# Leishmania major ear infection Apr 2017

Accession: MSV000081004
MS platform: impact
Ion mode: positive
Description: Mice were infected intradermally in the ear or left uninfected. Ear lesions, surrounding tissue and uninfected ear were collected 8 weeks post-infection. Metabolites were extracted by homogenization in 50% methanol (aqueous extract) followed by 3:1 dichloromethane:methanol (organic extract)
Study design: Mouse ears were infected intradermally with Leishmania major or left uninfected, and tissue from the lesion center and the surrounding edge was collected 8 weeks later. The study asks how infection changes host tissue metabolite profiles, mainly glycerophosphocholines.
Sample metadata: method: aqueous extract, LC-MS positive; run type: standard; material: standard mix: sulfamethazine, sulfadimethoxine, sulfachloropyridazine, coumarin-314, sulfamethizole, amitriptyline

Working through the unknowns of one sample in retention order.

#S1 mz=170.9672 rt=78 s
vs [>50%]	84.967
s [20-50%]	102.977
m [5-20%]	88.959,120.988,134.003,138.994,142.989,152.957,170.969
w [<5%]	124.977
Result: Reads as inorganic or metal-containing ion. (p = 0.80)

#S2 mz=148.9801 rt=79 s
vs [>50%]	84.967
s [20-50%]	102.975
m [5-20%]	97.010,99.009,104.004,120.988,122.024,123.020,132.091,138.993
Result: Reads as inorganic or metal-containing ion. (p = 0.80)

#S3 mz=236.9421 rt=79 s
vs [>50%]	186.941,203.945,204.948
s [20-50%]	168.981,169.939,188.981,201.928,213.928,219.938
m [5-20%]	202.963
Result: Reads as inorganic or metal-containing ion. A better scan would help confirm this. (p = 0.78)
